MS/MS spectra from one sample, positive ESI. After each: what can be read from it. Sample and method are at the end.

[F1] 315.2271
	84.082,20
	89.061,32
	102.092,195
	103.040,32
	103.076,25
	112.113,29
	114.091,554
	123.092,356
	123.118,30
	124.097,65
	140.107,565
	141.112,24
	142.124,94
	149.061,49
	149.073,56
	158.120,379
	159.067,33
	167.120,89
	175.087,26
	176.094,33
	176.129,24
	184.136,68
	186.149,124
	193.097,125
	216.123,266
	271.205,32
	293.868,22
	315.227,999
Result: Ion formula probably C16H31N2O4+. This spectrum alone may not be enough to confirm it. (p = 0.61). RT = 82 s.
Annotated peaks: m/z 102.092 C5H12NO+ | m/z 103.040 C4H7O3+ | m/z 103.076 C5H11O2+ | m/z 112.113 C7H14N+ | m/z 114.091 C6H12NO+ | m/z 123.092 C7H11N2+ | m/z 123.118 C9H15+ | m/z 140.107 C8H14NO+ | m/z 142.124 C8H16NO+ | m/z 149.061 C9H9O2+ | m/z 149.073 C8H9N2O+ | m/z 158.120 C8H16NO2+ | m/z 159.067 C7H11O4+ | m/z 167.120 C9H15N2O+ | m/z 176.094 C7H14NO4+ | m/z 176.129 C8H18NO3+ | m/z 186.149 C10H20NO2+ | m/z 216.123 C10H18NO4+ (C6H13N lost) | m/z 271.205 C14H27N2O3+ (C2H4O lost) | m/z 315.227 C16H31N2O4+ (precursor)

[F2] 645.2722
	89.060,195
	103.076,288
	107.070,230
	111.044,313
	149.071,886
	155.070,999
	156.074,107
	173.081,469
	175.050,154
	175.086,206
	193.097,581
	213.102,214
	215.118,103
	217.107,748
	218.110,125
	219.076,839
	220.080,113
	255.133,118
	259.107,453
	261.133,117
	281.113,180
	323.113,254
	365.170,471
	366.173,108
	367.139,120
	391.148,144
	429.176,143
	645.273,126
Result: Ion formula probably C28H46NaO15+. Another ion of the same compound would help confirm this. (p = 0.58). RT = 240 s.
Annotated peaks: m/z 89.060 C4H9O2+ | m/z 103.076 C5H11O2+ | m/z 107.070 C4H11O3+ | m/z 111.044 C6H7O2+ | m/z 391.148 C13H27O13+ | m/z 645.273 C28H46NaO15+ (precursor)

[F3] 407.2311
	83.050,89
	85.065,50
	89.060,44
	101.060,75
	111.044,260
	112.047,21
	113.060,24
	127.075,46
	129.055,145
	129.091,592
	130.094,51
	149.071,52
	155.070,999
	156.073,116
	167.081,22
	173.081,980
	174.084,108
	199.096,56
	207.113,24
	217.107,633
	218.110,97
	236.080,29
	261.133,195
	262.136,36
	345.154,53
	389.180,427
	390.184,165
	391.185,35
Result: Ion formula probably C19H35O9+. Another ion of the same compound would help confirm this. (p = 0.81). RT = 265 s.
Annotated peaks: m/z 83.050 C5H7O+ | m/z 85.065 C5H9O+ | m/z 89.060 C4H9O2+ | m/z 101.060 C5H9O2+ | m/z 111.044 C6H7O2+ | m/z 127.075 C7H11O2+ | m/z 129.055 C6H9O3+ | m/z 129.091 C7H13O2+ | m/z 173.081 C8H13O4+ | m/z 199.096 C10H15O4+ | m/z 217.107 C10H17O5+ | m/z 261.133 C12H21O6+ | m/z 345.154 C16H25O8+ (C3H10O lost)

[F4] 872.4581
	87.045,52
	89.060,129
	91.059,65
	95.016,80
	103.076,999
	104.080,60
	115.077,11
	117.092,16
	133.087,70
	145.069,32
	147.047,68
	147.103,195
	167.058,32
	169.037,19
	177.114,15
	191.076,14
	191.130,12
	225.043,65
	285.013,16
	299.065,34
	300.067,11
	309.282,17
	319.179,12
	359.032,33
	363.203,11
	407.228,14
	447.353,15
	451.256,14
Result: Low-mass fragments fit 89.060 C4H9O2+, 87.045 C4H7O2+. RT = 632 s

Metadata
Species: Homo sapiens
MS platform: Q Exactive
Preparation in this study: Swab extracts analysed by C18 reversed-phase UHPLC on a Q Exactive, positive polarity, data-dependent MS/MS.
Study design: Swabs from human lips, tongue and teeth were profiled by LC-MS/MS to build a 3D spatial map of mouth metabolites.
Method: C18 RP-UHPLC, Q Exactive, positive mode
Material: mouth swab
Project: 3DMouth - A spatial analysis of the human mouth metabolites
